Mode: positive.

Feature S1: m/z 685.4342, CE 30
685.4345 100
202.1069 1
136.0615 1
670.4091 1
Composition C42H63NaO4P+; not identified further. This ion alone may not settle the call. tR 133 s.

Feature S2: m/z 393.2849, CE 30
376.2589 100 C21H34N3O3+ (NH3 lost)
Ion formula probably C21H37N4O3+. A better scan would help confirm this. tR 133 s.
Possible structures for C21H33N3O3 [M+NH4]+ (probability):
  CC(C)(C)C(=O)Nc1cc(NC(=O)C(C)(C)C)cc(NC(=O)C(C)(C)C)c1 28%
  CC(C)(C)C(=O)Nc1ccc(NC(=O)C(C)(C)C)c(NC(=O)C(C)(C)C)c1 4%
  CC(C)CC(=O)Nc1cc(NC(=O)C(C)(C)C)cc(NC(=O)C(C)(C)C)c1 3%
  something else 65%

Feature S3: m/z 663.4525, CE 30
495.2653 100 C30H40O4P+
439.2027 41 C26H32O4P+
551.3277 15 C34H48O4P+
383.1400 8 C22H24O4P+
[M+H]+ of C42H63O4P; best candidate, uncertain: Tris(2,4-di-tert-butylphenyl)phosphate, CC(C)(C)c1ccc(OP(=O)(Oc2ccc(C(C)(C)C)cc2C(C)(C)C)Oc2ccc(C(C)(C)C)cc2C(C)(C)C)c(C(C)(C)C)c1. Likely class: Organic phosphoric acids and derivatives. tR 133 s.
Possible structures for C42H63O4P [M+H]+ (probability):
  Tris(2,4-di-tert-butylphenyl)phosphate, CC(C)(C)c1ccc(OP(=O)(Oc2ccc(C(C)(C)C)cc2C(C)(C)C)Oc2ccc(C(C)(C)C)cc2C(C)(C)C)c(C(C)(C)C)c1 51%
  tris(3,5-ditert-butylphenyl) phosphate, CC(C)(C)c1cc(OP(=O)(Oc2cc(C(C)(C)C)cc(C(C)(C)C)c2)Oc2cc(C(C)(C)C)cc(C(C)(C)C)c2)cc(C(C)(C)C)c1 4%
  something else 45%

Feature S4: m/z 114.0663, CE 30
114.0664 100 precursor
86.0717 14 C3H8N3+ (CO lost)
72.0450 1 C3H6NO+ (CH2N2 lost)
72.0813 1
104.0820 1
82.0290 1
79.0547 1
Tentatively Creatinine, CN1CC(=O)NC1=N or a related isomer (C4H7N3O, [M+H]+). Likely class: Carboxylic acids and derivatives. tR 136 s.
Possible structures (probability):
  Creatinine, CN1CC(=O)NC1=N as [M+H]+ 27%
  Creatine, CN(CC(=O)O)C(=N)N as [M+H-H2O]+ 7%
  something else 66%

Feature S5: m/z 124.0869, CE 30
124.0870 100 precursor
83.0608 13 C4H7N2+ (C2H3N lost)
107.0606 3 C6H7N2+ (NH3 lost)
Composition C6H10N3+; not identified further. A better scan would help confirm this. tR 137 s.

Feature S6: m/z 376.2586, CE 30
376.2590 100 precursor
302.1858 10 C17H24N3O2+ (C4H10O lost)
293.1855 8 C16H25N2O3+ (C5H9N lost)
292.2014 3 C16H26N3O2+ (C5H8O lost)
358.2482 3 C21H32N3O2+ (H2O lost)
209.1282 2 C11H17N2O2+
57.0705 2 C4H9+
275.1744 1
Likely CC(C)(C)C(=O)Nc1cc(NC(=O)C(C)(C)C)cc(NC(=O)C(C)(C)C)c1 (C21H33N3O3, [M+H]+). Likely class: Benzene and substituted derivatives. tR 138 s.
Possible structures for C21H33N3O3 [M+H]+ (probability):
  CC(C)(C)C(=O)Nc1cc(NC(=O)C(C)(C)C)cc(NC(=O)C(C)(C)C)c1 76%
  something else 24%

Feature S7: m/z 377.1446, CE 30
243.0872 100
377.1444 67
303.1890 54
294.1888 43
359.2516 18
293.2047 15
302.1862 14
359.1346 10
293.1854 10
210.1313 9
Ion formula probably C17H21N4O6+. The call may need more than this one scan. The spectrum may be mixed. tR 140 s.

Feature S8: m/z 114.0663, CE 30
114.0663 100 precursor
86.0717 13 C3H8N3+ (CO lost)
72.0449 2 C3H6NO+ (CH2N2 lost)
104.0822 1
72.0813 1
79.0547 1
58.0659 1 C3H8N+ (CN2O lost)
96.0811 1
55.0548 1
111.8936 1
Tentatively Creatinine, CN1CC(=O)NC1=N or a related isomer (C4H7N3O, [M+H]+). Likely class: Carboxylic acids and derivatives. tR 140 s.
Possible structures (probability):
  Creatinine, CN1CC(=O)NC1=N as [M+H]+ 26%
  Creatine, CN(CC(=O)O)C(=N)N as [M+H-H2O]+ 7%
  something else 67%

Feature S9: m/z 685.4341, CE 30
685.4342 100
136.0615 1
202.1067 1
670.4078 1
Composition C42H63NaO4P+; not identified further. This ion alone may not settle the call. tR 141 s.

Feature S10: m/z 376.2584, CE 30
376.2589 100 precursor
302.1858 10 C17H24N3O2+ (C4H10O lost)
293.1854 8 C16H25N2O3+ (C5H9N lost)
292.2014 3 C16H26N3O2+ (C5H8O lost)
209.1281 3 C11H17N2O2+
358.2484 2 C21H32N3O2+ (H2O lost)
57.0705 2 C4H9+
275.1747 1 C16H23N2O2+
Likely CC(C)(C)C(=O)Nc1cc(NC(=O)C(C)(C)C)cc(NC(=O)C(C)(C)C)c1 (C21H33N3O3, [M+H]+). Likely class: Benzene and substituted derivatives. tR 142 s.
Possible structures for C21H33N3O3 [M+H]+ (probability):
  CC(C)(C)C(=O)Nc1cc(NC(=O)C(C)(C)C)cc(NC(=O)C(C)(C)C)c1 76%
  something else 24%

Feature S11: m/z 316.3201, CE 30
316.3205 100 precursor
298.3099 4 C19H40NO+ (H2O lost)
106.0865 3 C4H12NO2+
88.0761 2 C4H10NO+
254.2837 1 C17H36N+ (C2H6O2 lost)
102.0916 1 C5H12NO+
71.0861 1 C5H11+
57.0705 1 C4H9+
Tentatively 2-[2-hydroxyethyl(pentadecyl)amino]ethanol, CCCCCCCCCCCCCCCN(CCO)CCO or a related isomer (C19H41NO2, [M+H]+). tR 142 s.
Possible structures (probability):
  2-[2-hydroxyethyl(pentadecyl)amino]ethanol, CCCCCCCCCCCCCCCN(CCO)CCO as [M+H]+ 54%
  FA 19:0, CCCCCCCCCCCCCCCCCCC(=O)O as [M+NH4]+ 4%
  something else 42%

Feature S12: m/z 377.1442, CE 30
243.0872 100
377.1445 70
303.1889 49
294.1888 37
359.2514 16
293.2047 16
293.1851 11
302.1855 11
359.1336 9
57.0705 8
No confident match or formula. The spectrum may be mixed. tR 143 s.

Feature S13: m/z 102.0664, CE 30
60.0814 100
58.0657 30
Low-mass fragments fit 58.0657 C3H8N+. tR 144 s.

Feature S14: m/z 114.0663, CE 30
114.0663 100 precursor
86.0717 13 C3H8N3+ (CO lost)
72.0449 2 C3H6NO+ (CH2N2 lost)
104.0820 1
96.0811 1
72.0813 1
79.0546 1
57.0811 1
69.0703 1
56.9576 1
Tentatively Creatinine, CN1CC(=O)NC1=N or a related isomer (C4H7N3O, [M+H]+). Likely class: Carboxylic acids and derivatives. tR 144 s.
Possible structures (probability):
  Creatinine, CN1CC(=O)NC1=N as [M+H]+ 27%
  Creatine, CN(CC(=O)O)C(=N)N as [M+H-H2O]+ 7%
  something else 66%

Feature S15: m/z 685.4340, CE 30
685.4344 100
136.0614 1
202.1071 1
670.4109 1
Composition C42H63NaO4P+; not identified further. This ion alone may not settle the call. tR 145 s.

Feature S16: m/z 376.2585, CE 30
376.2589 100 precursor
302.1857 9 C17H24N3O2+ (C4H10O lost)
293.1854 7 C16H25N2O3+ (C5H9N lost)
292.2013 3 C16H26N3O2+ (C5H8O lost)
209.1281 3 C11H17N2O2+
358.2482 2 C21H32N3O2+ (H2O lost)
57.0705 1 C4H9+
275.1752 1 C16H23N2O2+
Likely CC(C)(C)C(=O)Nc1cc(NC(=O)C(C)(C)C)cc(NC(=O)C(C)(C)C)c1 (C21H33N3O3, [M+H]+). Likely class: Benzene and substituted derivatives. tR 146 s.
Possible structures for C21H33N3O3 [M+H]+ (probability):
  CC(C)(C)C(=O)Nc1cc(NC(=O)C(C)(C)C)cc(NC(=O)C(C)(C)C)c1 76%
  something else 24%

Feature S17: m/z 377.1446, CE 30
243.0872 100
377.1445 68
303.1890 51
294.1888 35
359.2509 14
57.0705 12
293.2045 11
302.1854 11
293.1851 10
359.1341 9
Likely Riboflavin, Cc1cc2nc3c(=O)[nH]c(=O)nc-3n(CC(O)C(O)C(O)CO)c2cc1C (C17H20N4O6, [M+H]+). The spectrum may be mixed. tR 147 s.

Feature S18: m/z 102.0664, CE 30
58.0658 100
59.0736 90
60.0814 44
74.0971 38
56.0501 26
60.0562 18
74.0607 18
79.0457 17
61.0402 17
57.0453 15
Ion formula probably C3H8N3O+. The call may need more than this one scan. tR 147 s.

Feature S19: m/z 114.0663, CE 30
114.0664 100 precursor
86.0717 15 C3H8N3+ (CO lost)
72.0450 2 C3H6NO+ (CH2N2 lost)
104.0824 2
96.0813 1
72.0813 1
79.0548 1
69.9348 1
83.0996 1
105.1283 1
Tentatively Creatinine, CN1CC(=O)NC1=N or a related isomer (C4H7N3O, [M+H]+). Likely class: Carboxylic acids and derivatives. tR 148 s.
Possible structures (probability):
  Creatinine, CN1CC(=O)NC1=N as [M+H]+ 27%
  Creatine, CN(CC(=O)O)C(=N)N as [M+H-H2O]+ 7%
  something else 66%

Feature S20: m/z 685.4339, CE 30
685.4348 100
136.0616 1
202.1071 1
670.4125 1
Composition C42H63NaO4P+; not identified further. This ion alone may not settle the call. tR 149 s.

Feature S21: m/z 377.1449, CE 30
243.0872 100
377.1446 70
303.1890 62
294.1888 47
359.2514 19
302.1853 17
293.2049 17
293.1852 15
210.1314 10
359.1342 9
Ion formula probably C17H21N4O6+. The call may need more than this one scan. The spectrum may be mixed. tR 150 s.

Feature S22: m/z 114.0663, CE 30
114.0663 100 precursor
86.0717 14 C3H8N3+ (CO lost)
72.0449 2 C3H6NO+ (CH2N2 lost)
79.0546 1
96.0811 1
69.0705 1
104.0821 1
72.0814 1
58.0658 1 C3H8N+ (CN2O lost)
59.0781 1
Tentatively Creatinine, CN1CC(=O)NC1=N or a related isomer (C4H7N3O, [M+H]+). Likely class: Carboxylic acids and derivatives. tR 151 s.
Possible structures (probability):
  Creatinine, CN1CC(=O)NC1=N as [M+H]+ 27%
  Creatine, CN(CC(=O)O)C(=N)N as [M+H-H2O]+ 7%
  something else 66%

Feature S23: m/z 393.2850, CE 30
376.2591 100 C21H34N3O3+ (NH3 lost)
Ion formula probably C21H37N4O3+. tR 151 s.
Possible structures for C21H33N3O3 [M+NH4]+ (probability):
  CC(C)(C)C(=O)Nc1cc(NC(=O)C(C)(C)C)cc(NC(=O)C(C)(C)C)c1 41%
  CC(C)(C)C(=O)Nc1ccc(NC(=O)C(C)(C)C)c(NC(=O)C(C)(C)C)c1 4%
  something else 55%

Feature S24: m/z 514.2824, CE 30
335.2362 100 C24H31O+
353.2467 44 C24H33O2+
317.2258 33 C24H29+
460.2506 24 C26H38NO4S+ (3 H2O lost)
227.1426 23 C16H19O+
126.0219 19 C2H8NO3S+
253.1582 19 C18H21O+
307.2413 17 C23H31+
478.2614 15 C26H40NO5S+ (2 H2O lost)
235.1477 11 C18H19+
[M+H]+ of C26H43NO7S; best candidate, uncertain: 7-oxo-taurodeoxycholate, CC(CCC(=O)NCCS(=O)(=O)O)C1CCC2C3C(=O)CC4CC(O)CCC4(C)C3CC(O)C12C. Likely class: Steroids and steroid derivatives. tR 154 s.
Possible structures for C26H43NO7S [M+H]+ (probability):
  7-oxo-taurodeoxycholate, CC(CCC(=O)NCCS(=O)(=O)O)C1CCC2C3C(=O)CC4CC(O)CCC4(C)C3CC(O)C12C 53%
  something else 47%

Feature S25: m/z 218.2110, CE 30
218.2112 100 precursor
200.2006 6 C12H26NO+ (H2O lost)
106.0865 4 C4H12NO2+
88.0761 3 C4H10NO+
102.0916 1 C5H12NO+
70.0656 1 C4H8N+
71.0860 1 C5H11+
57.0705 1 C4H9+
[M+H]+ of C12H27NO2; best candidate, uncertain: 2-[2-hydroxyethyl(octyl)amino]ethanol, CCCCCCCCN(CCO)CCO. Likely class: Organonitrogen compounds. tR 154 s.
Possible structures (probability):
  2-[2-hydroxyethyl(octyl)amino]ethanol, CCCCCCCCN(CCO)CCO as [M+H]+ 59%
  Dodecanoic acid, CCCCCCCCCCCC(=O)O as [M+NH4]+ 7%
  something else 34%

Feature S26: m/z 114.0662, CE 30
114.0663 100 precursor
86.0717 14 C3H8N3+ (CO lost)
72.0450 2 C3H6NO+ (CH2N2 lost)
104.0820 2
96.0811 1
79.0547 1
68.0500 1
69.0705 1
72.0814 1
Tentatively Creatinine, CN1CC(=O)NC1=N or a related isomer (C4H7N3O, [M+H]+). Likely class: Carboxylic acids and derivatives. tR 155 s.
Possible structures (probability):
  Creatinine, CN1CC(=O)NC1=N as [M+H]+ 27%
  Creatine, CN(CC(=O)O)C(=N)N as [M+H-H2O]+ 7%
  something else 66%

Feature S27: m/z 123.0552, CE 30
123.0553 100 precursor
80.0500 18 C5H6N+ (HNCO lost)
96.0447 6 C5H6NO+ (HCN lost)
106.0289 1 C6H4NO+ (NH3 lost)
78.0343 1 C5H4N+ (CH3NO lost)
Likely Nicotinamide, NC(=O)c1cccnc1 or a close isomer (C6H6N2O, [M+H]+). Likely class: Pyridines and derivatives. tR 155 s.
Possible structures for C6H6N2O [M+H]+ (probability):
  Nicotinamide, NC(=O)c1cccnc1 45%
  something else 55%

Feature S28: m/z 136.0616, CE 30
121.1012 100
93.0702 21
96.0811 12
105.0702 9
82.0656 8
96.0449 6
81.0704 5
Composition C5H6N5+; not identified further. Possibly formed in the source. Some main peaks are unassigned, so the spectrum may be mixed. tR 157 s.

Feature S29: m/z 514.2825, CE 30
335.2363 100 C24H31O+
353.2468 45 C24H33O2+
317.2258 37 C24H29+
460.2507 25 C26H38NO4S+ (3 H2O lost)
227.1426 24 C16H19O+
253.1582 20 C18H21O+
126.0219 19 C2H8NO3S+
307.2413 17 C23H31+
478.2614 16 C26H40NO5S+ (2 H2O lost)
235.1476 11 C18H19+
[M+H]+ of C26H43NO7S; best candidate, uncertain: 7-oxo-taurodeoxycholate, CC(CCC(=O)NCCS(=O)(=O)O)C1CCC2C3C(=O)CC4CC(O)CCC4(C)C3CC(O)C12C. Likely class: Steroids and steroid derivatives. tR 157 s.
Possible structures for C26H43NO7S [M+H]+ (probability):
  7-oxo-taurodeoxycholate, CC(CCC(=O)NCCS(=O)(=O)O)C1CCC2C3C(=O)CC4CC(O)CCC4(C)C3CC(O)C12C 69%
  something else 31%

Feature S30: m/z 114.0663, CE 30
114.0664 100 precursor
86.0717 16 C3H8N3+ (CO lost)
72.0449 2 C3H6NO+ (CH2N2 lost)
96.0811 2
79.0547 2
69.0704 1
68.0500 1
72.0813 1
104.0820 1
Tentatively Creatinine, CN1CC(=O)NC1=N or a related isomer (C4H7N3O, [M+H]+). Likely class: Carboxylic acids and derivatives. tR 159 s.
Possible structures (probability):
  Creatinine, CN1CC(=O)NC1=N as [M+H]+ 27%
  Creatine, CN(CC(=O)O)C(=N)N as [M+H-H2O]+ 7%
  something else 66%

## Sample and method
Organism or sample type: Mus musculus
MS platform: Thermo Q Exactive HF-X Orbitrap
Material: Liver
Genotype: hepatic Pptc7 knockout
Treatment: fasting 18 h
Extract: acetonitrile/methanol/water 4/4/2
Method: HILIC positive mode
Sample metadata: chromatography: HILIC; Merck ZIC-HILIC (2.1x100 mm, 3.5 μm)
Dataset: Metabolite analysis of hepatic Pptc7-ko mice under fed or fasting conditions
